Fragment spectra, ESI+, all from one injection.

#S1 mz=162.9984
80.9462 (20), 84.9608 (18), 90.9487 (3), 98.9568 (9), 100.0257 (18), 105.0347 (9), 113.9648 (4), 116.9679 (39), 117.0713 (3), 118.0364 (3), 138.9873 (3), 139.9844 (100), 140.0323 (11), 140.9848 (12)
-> Likely inorganic or metal-containing ion. Estimated probability 0.80. RT = 4.1 min

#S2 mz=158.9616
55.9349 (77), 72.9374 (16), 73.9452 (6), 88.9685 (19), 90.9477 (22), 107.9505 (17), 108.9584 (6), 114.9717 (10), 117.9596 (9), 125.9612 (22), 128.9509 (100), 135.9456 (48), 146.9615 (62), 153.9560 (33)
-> Likely inorganic or metal-containing ion. Estimated probability 0.80. RT = 4.1 min

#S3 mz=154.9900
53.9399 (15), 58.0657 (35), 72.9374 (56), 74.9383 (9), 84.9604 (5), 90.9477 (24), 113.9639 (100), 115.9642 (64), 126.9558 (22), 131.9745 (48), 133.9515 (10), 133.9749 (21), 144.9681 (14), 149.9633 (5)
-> Likely inorganic or metal-containing ion. Estimated probability 0.80. RT = 4.2 min

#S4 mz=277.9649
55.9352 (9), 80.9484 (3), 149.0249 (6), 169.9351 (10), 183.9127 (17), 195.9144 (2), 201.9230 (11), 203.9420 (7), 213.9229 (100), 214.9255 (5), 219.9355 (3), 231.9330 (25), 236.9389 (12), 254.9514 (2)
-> Likely inorganic or metal-containing ion. Estimated probability 0.80. RT = 4.2 min

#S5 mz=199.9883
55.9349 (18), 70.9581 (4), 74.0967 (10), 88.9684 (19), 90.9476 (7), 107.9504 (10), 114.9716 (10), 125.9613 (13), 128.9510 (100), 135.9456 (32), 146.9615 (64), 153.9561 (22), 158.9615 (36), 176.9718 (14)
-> Likely inorganic or metal-containing ion. Estimated probability 0.80. RT = 4.2 min

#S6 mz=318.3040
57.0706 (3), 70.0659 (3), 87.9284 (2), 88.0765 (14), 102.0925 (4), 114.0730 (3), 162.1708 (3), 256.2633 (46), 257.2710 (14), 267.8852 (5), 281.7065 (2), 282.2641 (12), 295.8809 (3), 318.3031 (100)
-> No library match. Formula: undetermined. RT = 4.2 min

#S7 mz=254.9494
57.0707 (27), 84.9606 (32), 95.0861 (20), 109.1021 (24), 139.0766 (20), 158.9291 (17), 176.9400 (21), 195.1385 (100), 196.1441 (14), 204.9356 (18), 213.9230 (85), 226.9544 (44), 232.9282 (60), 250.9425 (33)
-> Likely inorganic or metal-containing ion. Estimated probability 0.80. RT = 4.2 min

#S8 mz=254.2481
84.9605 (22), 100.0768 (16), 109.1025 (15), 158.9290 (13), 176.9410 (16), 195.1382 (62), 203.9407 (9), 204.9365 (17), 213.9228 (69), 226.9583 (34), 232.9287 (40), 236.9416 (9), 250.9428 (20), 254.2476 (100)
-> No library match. Formula: undetermined. RT = 4.2 min

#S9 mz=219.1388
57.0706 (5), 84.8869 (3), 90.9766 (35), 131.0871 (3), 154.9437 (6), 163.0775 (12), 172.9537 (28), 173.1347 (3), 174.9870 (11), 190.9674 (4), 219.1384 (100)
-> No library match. Formula: undetermined. Neutral losses: C4H8 to 163.0775. RT = 4.3 min

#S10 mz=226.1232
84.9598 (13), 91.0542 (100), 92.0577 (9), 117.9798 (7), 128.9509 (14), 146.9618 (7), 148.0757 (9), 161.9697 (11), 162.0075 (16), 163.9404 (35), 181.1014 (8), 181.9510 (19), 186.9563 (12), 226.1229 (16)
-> Tentative composition C15H16NO+. Some main peaks are unassigned, so the spectrum may be mixed. RT = 4.3 min

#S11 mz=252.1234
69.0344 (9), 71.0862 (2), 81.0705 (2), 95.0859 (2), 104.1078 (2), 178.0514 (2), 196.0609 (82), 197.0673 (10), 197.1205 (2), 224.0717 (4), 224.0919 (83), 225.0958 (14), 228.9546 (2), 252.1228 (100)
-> [M+H]+ of C13H17NO4, probably CCOC(=O)c1cc(C(=O)OCC)c(C)nc1C. Likely class: Pyridines and derivatives. Estimated probability 0.71. RT = 4.3 min.
Peak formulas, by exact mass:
- 252.1228 C13H18NO4+ (precursor)
- 224.0919 C11H14NO4+ loss of C2H4
- 197.0673 C9H11NO4+•
- 196.0609 C9H10NO4+ loss of C4H8
- 69.0344 C4H5O+
Chance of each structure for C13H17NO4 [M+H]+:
- CCOC(=O)c1cc(C(=O)OCC)c(C)nc1C: 0.71
- diethyl 2-ethylpyridine-3,5-dicarboxylate, CCOC(=O)c1cnc(CC)c(C(=O)OCC)c1: 0.08
- something else: 0.21

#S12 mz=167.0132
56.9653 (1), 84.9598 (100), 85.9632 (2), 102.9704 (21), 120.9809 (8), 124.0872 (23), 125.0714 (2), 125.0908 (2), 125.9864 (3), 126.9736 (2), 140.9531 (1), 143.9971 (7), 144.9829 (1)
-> Reads as calcium adduct ion (CaC5H7N2O2+). Estimated probability 0.89. RT = 4.4 min

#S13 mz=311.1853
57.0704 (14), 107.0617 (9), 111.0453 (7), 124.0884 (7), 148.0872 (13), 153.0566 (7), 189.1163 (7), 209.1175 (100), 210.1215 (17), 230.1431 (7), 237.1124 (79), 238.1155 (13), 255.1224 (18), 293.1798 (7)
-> Tentative composition C17H27O5+. Estimated probability 0.58. RT = 4.5 min.
Peak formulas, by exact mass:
- 255.1224 C13H19O5+ loss of C4H8
- 237.1124 C13H17O4+ loss of C4H10O
- 209.1175 C12H17O3+
- 57.0704 C4H9+

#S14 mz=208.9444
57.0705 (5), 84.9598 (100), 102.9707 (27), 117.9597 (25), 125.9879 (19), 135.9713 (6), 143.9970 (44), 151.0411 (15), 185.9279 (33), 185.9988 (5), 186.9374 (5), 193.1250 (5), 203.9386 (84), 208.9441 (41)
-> Likely inorganic or metal-containing ion. Estimated probability 0.80. RT = 4.5 min

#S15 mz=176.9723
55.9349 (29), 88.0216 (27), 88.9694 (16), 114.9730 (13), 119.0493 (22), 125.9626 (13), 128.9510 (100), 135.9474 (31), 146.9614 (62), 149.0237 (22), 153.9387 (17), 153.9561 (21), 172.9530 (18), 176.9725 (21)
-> Likely inorganic or metal-containing ion. Estimated probability 0.80. RT = 4.5 min

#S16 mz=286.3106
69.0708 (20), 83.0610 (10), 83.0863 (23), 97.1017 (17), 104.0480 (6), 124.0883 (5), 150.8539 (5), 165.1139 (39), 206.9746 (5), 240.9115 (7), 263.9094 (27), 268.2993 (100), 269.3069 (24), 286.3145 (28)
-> Probably SPB 18:0;O, C18H39NO, as [M+H]+. Estimated probability 0.77. RT = 4.5 min.
Peak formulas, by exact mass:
- 268.2993 C18H38N+ loss of H2O
- 97.1017 C7H13+
- 83.0863 C6H11+
- 69.0708 C5H9+

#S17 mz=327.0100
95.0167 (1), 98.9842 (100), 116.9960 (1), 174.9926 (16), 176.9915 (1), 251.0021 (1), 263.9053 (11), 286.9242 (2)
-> Tentative composition C9H19Cl3O4P+. Estimated probability 0.80. RT = 4.5 min.
Chance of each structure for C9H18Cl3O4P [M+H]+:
- Tris(2-chloropropyl) phosphate, CC(Cl)COP(=O)(OCC(C)Cl)OCC(C)Cl: 0.38
- Tris(1-chloro-2-propyl)phosphate, CC(CCl)OP(=O)(OC(C)CCl)OC(C)CCl: 0.17
- bis(1-chloropropan-2-yl) 2-chloropropyl phosphate, CC(Cl)COP(=O)(OC(C)CCl)OC(C)CCl: 0.06
- 1-chloropropan-2-yl bis(2-chloropropyl) phosphate, CC(Cl)COP(=O)(OCC(C)Cl)OC(C)CCl: 0.04
- Tris(3-chloropropyl) phosphate, O=P(OCCCCl)(OCCCCl)OCCCCl: 0.04
- something else: 0.31

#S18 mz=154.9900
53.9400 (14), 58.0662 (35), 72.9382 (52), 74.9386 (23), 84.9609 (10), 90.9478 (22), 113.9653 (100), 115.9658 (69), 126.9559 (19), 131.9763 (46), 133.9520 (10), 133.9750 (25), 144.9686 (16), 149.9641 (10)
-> Likely inorganic or metal-containing ion. Estimated probability 0.80. RT = 4.6 min

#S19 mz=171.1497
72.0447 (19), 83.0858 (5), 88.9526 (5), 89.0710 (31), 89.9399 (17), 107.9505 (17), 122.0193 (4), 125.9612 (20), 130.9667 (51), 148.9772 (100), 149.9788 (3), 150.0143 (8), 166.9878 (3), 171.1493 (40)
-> Tentative composition C9H19N2O+. Some main peaks are unassigned, so the spectrum may be mixed. RT = 4.6 min

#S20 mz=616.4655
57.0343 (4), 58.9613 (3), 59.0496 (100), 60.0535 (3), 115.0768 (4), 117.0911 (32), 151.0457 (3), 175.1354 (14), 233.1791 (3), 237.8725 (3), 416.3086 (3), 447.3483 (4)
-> [M+NH4]+ of C30H62O11, probably PPG (10), CC(O)COC(C)COC(C)COC(C)COC(C)COC(C)COC(C)COC(C)COC(C)COC(C)CO. Likely class: Organooxygen compounds. Estimated probability 0.81. RT = 4.6 min.
Peak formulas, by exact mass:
- 175.1354 C12H17N+•
- 117.0911 C6H13O2+
- 59.0496 C3H7O+
Chance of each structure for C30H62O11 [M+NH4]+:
- PPG (10), CC(O)COC(C)COC(C)COC(C)COC(C)COC(C)COC(C)COC(C)COC(C)COC(C)CO: 0.81
- CC(O)COC(C)COC(C)COC(C)COC(C)COCC(C)OCC(C)OCC(C)OCC(C)OCC(C)O: 0.06
- something else: 0.13

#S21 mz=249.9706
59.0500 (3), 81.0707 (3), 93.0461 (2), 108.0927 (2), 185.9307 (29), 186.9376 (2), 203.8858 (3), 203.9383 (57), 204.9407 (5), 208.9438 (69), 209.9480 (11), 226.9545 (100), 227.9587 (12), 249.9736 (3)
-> Likely inorganic or metal-containing ion. Estimated probability 0.80. RT = 4.6 min

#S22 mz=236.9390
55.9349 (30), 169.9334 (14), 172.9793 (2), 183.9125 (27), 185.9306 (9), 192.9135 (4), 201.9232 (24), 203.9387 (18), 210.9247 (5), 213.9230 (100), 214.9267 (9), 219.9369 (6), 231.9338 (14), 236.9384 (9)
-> Likely inorganic or metal-containing ion. Estimated probability 0.80. RT = 4.6 min

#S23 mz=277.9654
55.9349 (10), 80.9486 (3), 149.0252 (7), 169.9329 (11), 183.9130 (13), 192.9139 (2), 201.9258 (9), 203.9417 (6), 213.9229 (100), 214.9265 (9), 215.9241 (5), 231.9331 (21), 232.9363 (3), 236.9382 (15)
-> Likely inorganic or metal-containing ion. Estimated probability 0.80. RT = 4.7 min

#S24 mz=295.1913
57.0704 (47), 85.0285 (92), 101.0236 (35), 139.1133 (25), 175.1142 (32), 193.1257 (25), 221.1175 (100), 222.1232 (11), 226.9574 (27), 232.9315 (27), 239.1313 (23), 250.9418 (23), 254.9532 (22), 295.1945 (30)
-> Tentative composition C17H27O4+. This scan alone may not settle the call. Estimated probability 0.86. RT = 4.7 min.
Peak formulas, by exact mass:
- 221.1175 C13H17O3+ loss of C4H10O
- 101.0236 C4H5O3+
- 85.0285 C4H5O2+
- 57.0704 C4H9+

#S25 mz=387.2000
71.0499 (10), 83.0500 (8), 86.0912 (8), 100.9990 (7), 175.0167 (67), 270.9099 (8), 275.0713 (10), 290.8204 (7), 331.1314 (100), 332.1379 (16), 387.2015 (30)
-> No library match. Formula: undetermined. RT = 4.7 min

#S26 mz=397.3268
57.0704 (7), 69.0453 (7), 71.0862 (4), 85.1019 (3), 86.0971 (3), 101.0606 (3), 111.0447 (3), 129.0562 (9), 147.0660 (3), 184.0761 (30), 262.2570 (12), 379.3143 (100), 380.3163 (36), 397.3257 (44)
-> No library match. Formula: undetermined. RT = 4.7 min

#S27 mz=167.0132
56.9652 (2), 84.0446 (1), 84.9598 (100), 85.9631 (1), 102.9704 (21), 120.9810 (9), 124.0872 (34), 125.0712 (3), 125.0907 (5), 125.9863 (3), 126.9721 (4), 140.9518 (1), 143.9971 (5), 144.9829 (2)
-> Reads as calcium adduct ion (CaC5H7N2O2+). Estimated probability 0.89. RT = 4.7 min

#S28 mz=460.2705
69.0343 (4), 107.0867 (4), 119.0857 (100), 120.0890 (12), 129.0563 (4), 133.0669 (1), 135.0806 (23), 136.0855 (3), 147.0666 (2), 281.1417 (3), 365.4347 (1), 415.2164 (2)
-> Tentative composition C26H38NO6+. This scan alone may not settle the call. Estimated probability 0.69. RT = 4.8 min.
Peak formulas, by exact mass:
- 135.0806 C9H11O+
- 119.0857 C9H11+
- 107.0867 C8H11+
- 69.0343 C4H5O+

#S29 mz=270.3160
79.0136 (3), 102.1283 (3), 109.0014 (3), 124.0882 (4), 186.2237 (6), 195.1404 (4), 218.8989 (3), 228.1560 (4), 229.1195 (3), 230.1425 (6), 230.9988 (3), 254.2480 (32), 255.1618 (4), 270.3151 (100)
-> Ion formula C18H40N+; adduct and structure open. RT = 4.8 min

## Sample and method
Species: Homo sapiens
Instrument: Q Exactive
Preparation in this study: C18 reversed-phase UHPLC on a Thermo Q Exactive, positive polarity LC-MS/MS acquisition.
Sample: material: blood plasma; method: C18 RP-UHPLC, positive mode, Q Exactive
Project: ONR HumanStudy
